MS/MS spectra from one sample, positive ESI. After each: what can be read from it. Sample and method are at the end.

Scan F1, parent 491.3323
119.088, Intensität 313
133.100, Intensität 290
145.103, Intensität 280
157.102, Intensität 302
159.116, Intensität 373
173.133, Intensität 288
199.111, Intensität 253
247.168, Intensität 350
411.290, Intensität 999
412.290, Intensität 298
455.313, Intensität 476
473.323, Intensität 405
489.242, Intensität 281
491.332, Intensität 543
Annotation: Precursor loses H2O to 473.323, 2 H2O to 455.313. By mass alone: 173.133 C13H17+, 159.116 C12H15+. Retention 3.8 min.

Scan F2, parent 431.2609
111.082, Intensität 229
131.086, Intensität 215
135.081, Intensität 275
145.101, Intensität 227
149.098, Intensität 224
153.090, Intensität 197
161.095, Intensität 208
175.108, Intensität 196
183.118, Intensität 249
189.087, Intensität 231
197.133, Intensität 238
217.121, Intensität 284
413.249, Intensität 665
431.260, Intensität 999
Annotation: Ion C20H40NaO8+, likely [M+Na]+ of C20H40O8; structure open. This scan alone may not settle the call. (p = 0.92). Retention 3.9 min.
Fragment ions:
- 131.086: C10H11+
- 135.081: C9H11O+
- 145.101: C11H13+
- 153.090: C9H13O2+
- 161.095: C11H13O+
- 197.133: C15H17+
- 217.121: C14H17O2+
- 413.249: C20H38NaO7+
- 431.260: precursor

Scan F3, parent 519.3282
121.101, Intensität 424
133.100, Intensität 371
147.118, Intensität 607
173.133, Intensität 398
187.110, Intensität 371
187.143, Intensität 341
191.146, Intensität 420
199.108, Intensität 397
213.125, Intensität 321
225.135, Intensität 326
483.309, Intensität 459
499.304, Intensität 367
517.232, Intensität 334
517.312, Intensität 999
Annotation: Tentative composition C28H48NaO7+. Retention 3.9 min.

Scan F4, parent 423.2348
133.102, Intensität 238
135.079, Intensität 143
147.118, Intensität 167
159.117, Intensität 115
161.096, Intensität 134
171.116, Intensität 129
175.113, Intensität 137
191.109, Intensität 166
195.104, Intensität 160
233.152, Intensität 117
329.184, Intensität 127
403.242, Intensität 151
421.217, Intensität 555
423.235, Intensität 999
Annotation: Tentative composition C21H36NaO7+. This scan alone may not settle the call. Retention 3.9 min.

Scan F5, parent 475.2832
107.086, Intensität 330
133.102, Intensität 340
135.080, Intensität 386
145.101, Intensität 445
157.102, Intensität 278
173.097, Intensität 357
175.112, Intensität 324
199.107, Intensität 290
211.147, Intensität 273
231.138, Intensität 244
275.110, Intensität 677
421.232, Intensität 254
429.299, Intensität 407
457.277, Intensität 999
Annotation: By mass alone: 157.102 C12H13+, 145.101 C11H13+. Retention 3.9 min.

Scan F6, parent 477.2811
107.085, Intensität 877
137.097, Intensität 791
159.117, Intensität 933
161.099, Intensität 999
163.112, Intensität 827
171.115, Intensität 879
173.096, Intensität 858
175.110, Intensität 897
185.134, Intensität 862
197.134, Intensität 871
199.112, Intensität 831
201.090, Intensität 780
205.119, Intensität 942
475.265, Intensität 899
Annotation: Tentative composition C25H42NaO7+. Retention 4.0 min.

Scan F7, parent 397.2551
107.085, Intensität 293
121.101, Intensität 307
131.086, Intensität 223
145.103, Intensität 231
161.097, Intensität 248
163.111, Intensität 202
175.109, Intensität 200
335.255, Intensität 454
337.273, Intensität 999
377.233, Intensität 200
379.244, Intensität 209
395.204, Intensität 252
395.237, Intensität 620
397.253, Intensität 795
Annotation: Precursor loses H2O to 379.244. By mass alone: 131.086 C10H11+, 121.101 C9H13+, 107.085 C8H11+. Retention 4.0 min.

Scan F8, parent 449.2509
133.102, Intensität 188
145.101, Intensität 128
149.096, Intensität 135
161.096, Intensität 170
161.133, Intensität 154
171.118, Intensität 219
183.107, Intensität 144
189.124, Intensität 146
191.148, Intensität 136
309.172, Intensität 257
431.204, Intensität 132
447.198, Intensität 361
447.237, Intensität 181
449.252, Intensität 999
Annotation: Tentative composition C25H37O7+. This scan alone may not settle the call. Retention 4.1 min.

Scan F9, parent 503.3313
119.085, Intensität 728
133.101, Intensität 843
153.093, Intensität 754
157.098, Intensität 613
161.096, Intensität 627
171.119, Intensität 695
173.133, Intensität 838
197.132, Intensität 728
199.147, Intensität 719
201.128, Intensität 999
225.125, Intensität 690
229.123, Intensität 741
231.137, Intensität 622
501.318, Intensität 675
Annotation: Tentative composition C28H48NaO6+. This scan alone may not settle the call. (p = 0.79). Retention 4.1 min.
Fragment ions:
- 119.085: C9H11+
- 161.096: C11H13O+
- 173.133: C13H17+
- 197.132: C15H17+
- 199.147: C15H19+
- 201.128: C14H17O+
- 225.125: C14H18NaO+
- 229.123: C15H17O2+
- 231.137: C15H19O2+

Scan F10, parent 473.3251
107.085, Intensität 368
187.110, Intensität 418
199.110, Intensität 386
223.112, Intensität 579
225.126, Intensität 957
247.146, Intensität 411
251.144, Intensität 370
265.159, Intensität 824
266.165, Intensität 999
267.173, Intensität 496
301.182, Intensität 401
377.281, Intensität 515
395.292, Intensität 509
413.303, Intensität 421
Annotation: Tentative composition C29H45O5+. This scan alone may not settle the call. (p = 0.85). Retention 4.1 min.
Fragment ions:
- 107.085: C8H11+
- 223.112: C16H15O+
- 225.126: C16H17O+
- 251.144: C18H19O+
- 267.173: C19H23O+
- 395.292: C27H39O2+
- 413.303: C27H41O3+

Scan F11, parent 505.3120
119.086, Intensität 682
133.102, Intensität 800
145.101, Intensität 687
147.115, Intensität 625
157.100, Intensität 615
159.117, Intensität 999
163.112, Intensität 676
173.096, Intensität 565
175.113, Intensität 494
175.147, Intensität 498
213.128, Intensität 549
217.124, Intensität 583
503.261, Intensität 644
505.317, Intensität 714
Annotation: Tentative composition C27H46NaO7+. Another ion of the same compound would help confirm this. (p = 0.55). Retention 4.1 min.
Fragment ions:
- 119.086: C9H11+
- 145.101: C11H13+
- 159.117: C12H15+
- 163.112: C11H15O+
- 173.096: C12H13O+
- 175.113: C12H15O+
- 175.147: C13H19+
- 213.128: C15H17O+
- 505.317: precursor

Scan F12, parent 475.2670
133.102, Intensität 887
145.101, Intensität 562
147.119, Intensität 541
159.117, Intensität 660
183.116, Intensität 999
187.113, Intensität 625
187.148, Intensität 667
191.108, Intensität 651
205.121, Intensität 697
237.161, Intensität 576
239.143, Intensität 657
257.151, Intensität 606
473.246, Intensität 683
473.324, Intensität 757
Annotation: Tentative composition C27H39O7+. This scan alone may not settle the call. Retention 4.2 min.

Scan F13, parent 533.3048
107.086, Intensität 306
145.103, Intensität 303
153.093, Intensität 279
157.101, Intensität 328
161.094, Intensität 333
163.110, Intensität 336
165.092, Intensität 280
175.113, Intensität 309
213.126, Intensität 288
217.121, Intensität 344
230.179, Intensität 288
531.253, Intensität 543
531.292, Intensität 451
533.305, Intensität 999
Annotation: Tentative composition C28H46NaO8+. This scan alone may not settle the call. (p = 0.74). Retention 4.2 min.
Fragment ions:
- 107.086: C8H11+
- 157.101: C12H13+
- 161.094: C9H14NaO+
- 165.092: C10H13O2+
- 213.126: C15H17O+
- 533.305: precursor

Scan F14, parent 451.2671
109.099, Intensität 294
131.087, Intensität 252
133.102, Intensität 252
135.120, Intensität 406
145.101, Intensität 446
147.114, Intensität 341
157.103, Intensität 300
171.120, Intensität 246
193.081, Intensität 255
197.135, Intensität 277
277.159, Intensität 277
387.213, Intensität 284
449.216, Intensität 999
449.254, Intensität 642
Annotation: Tentative composition C25H39O7+. Much of the strong signal is not assigned to this ion. Retention 4.2 min.

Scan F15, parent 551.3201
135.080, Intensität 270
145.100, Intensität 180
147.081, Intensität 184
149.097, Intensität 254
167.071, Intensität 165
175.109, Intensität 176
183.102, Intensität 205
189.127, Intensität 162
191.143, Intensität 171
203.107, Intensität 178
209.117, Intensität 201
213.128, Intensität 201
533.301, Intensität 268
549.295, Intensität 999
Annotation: By mass alone: 149.097 C10H13O+, 135.080 C9H11O+. Retention 4.2 min.

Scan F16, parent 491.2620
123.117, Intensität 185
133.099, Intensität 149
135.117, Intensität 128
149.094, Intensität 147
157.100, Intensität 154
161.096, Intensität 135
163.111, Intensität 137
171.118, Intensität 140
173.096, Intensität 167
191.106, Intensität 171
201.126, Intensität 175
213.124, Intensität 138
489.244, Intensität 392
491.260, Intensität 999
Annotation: By mass alone: 171.118 C13H15+, 135.117 C10H15+, 123.117 C9H15+. Formula candidates: C25H40NaO8+, score 0.13. Retention 4.2 min.

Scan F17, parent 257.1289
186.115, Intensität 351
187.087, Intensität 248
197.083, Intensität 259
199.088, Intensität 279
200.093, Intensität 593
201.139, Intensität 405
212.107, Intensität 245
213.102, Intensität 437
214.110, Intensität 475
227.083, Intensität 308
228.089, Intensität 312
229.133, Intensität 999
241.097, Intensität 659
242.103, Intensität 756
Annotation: Tentative composition C15H17N2O2+. (p = 0.82). Retention 4.2 min.
Fragment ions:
- 186.115: C12H14N2+•
- 197.083: C13H11NO+•
- 200.093: C12H12N2O+•
- 201.139: C13H17N2+
- 212.107: C14H14NO+
- 213.102: C13H13N2O+
- 214.110: C13H14N2O+•
- 228.089: C13H12N2O2+•
- 229.133: C14H17N2O+
- 241.097: C14H13N2O2+

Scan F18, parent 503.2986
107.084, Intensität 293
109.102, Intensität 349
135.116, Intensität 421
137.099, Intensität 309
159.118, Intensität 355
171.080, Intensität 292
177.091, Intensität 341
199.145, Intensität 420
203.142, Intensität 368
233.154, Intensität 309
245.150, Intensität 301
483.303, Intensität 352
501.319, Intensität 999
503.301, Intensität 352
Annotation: Tentative composition C29H43O7+. Retention 4.3 min.

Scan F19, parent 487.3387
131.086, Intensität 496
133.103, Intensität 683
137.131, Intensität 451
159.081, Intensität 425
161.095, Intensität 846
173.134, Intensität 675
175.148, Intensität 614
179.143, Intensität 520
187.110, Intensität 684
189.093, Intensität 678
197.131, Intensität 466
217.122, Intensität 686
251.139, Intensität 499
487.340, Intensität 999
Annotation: Composition C30H47O5+; not identified further. This scan alone may not settle the call. Retention 4.3 min.

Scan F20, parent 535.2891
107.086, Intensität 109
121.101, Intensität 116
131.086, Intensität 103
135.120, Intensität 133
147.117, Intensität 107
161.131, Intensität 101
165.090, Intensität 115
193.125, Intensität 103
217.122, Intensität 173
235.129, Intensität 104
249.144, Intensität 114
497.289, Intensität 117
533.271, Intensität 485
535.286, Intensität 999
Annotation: By mass alone: 147.117 C11H15+, 131.086 C10H11+, 121.101 C9H13+, 107.086 C8H11+. Retention 4.3 min.

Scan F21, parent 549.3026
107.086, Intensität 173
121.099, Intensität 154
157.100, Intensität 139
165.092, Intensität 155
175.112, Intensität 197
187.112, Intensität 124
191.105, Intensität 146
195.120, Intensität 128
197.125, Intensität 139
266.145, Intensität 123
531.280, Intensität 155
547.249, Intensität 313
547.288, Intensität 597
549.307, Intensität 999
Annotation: By mass alone: 165.092 C10H13O2+, 107.086 C8H11+. Retention 4.3 min.

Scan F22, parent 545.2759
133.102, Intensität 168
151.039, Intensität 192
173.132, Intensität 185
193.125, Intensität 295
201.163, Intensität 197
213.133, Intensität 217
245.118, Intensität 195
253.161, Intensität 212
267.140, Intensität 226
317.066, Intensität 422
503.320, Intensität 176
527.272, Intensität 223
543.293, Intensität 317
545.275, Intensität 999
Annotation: Tentative composition C30H41O9+. This scan alone may not settle the call. Retention 4.4 min.

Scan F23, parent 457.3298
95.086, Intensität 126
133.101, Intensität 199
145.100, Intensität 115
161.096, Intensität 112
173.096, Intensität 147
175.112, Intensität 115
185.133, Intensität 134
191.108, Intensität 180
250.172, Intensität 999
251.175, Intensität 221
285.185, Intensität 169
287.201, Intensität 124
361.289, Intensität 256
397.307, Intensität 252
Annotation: Tentative composition C29H45O4+. This scan alone may not settle the call. (p = 0.86). Retention 4.4 min.
Fragment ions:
- 95.086: C7H11+
- 161.096: C11H13O+
- 173.096: C12H13O+
- 175.112: C12H15O+
- 250.172: C19H22+•
- 285.185: C19H25O2+
- 287.201: C19H27O2+
- 361.289: C27H37+

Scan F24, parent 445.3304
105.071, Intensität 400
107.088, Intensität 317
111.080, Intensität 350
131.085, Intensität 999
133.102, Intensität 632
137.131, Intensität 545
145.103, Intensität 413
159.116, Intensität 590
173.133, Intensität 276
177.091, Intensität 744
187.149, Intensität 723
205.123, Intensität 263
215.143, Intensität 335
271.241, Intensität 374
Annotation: [M+H]+ of C28H44O4; a weak lead is CCC=CCC=CCC=CCC=CCC=CCCCC(=O)OC(CCCCC)CC(=O)O or something close to it. (p = 0.69). Retention 4.5 min.
Fragment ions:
- 105.071: C8H9+
- 111.080: C7H11O+
- 131.085: C10H11+
- 159.116: C12H15+
- 173.133: C13H17+
- 177.091: C11H13O2+
- 205.123: C13H17O2+
- 215.143: C15H19O+
- 271.241: C20H31+
Ranked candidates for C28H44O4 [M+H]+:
- 0.13 CCC=CCC=CCC=CCC=CCC=CCCCC(=O)OC(CCCCC)CC(=O)O
- 0.13 CCC=CCC=CCC=CCC=CCC=CCCCCCC(=O)OC(CCC)CC(=O)O
- 0.74 other

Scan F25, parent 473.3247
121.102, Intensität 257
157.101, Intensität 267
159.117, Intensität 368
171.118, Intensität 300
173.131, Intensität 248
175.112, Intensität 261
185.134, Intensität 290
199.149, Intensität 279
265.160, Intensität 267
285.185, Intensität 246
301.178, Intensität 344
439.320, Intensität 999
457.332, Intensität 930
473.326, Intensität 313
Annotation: Tentative composition C29H45O5+. Retention 4.5 min.

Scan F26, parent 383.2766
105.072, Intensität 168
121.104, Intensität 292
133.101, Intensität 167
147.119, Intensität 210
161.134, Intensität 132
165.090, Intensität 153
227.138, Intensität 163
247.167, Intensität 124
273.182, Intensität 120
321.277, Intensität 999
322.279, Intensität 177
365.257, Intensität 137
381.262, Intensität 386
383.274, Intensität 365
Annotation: Tentative composition C20H40NaO5+. Another ion of the same compound would help confirm this. Retention 4.6 min.

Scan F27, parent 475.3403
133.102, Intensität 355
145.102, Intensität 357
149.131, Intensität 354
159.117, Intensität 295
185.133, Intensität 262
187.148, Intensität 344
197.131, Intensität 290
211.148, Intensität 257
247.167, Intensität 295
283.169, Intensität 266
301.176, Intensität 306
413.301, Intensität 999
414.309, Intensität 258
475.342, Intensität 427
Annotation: Tentative composition C29H47O5+. Retention 4.7 min.

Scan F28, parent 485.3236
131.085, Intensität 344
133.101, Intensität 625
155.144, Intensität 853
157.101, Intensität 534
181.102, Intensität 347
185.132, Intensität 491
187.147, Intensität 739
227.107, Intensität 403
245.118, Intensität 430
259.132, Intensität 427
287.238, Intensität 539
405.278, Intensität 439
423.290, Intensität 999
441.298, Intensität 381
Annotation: Tentative composition C30H45O5+. This scan alone may not settle the call. (p = 0.65). Retention 4.7 min.
Fragment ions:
- 131.085: C10H11+
- 155.144: C10H19O+
- 157.101: C12H13+
- 181.102: C14H13+
- 185.132: C14H17+
- 227.107: C15H15O2+
- 245.118: C15H17O3+
- 259.132: C16H19O3+
- 287.238: C20H31O+
- 405.278: C28H37O2+
- 423.290: C28H39O3+
- 441.298: C28H41O4+

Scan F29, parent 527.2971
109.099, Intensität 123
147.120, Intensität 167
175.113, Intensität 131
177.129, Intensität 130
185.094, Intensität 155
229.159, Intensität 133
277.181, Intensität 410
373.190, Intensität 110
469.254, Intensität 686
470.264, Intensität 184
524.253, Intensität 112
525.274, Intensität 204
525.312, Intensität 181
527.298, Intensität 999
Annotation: Tentative composition C29H44NaO7+. (p = 0.86). Retention 4.8 min.
Fragment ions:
- 185.094: C11H14NaO+
- 229.159: C16H21O+
- 277.181: C17H25O3+
- 469.254: C26H38NaO6+
- 527.298: precursor

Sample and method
Source: Atta texana
Mass spectrometer: maXis
Study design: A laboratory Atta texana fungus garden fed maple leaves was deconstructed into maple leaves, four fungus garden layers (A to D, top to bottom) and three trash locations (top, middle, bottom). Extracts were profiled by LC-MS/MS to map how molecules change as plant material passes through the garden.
Setting: fungus garden layer D
Extract: dichloromethane-methanol (2:1)
Method: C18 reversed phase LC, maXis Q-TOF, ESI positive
Material: fungus garden
Title: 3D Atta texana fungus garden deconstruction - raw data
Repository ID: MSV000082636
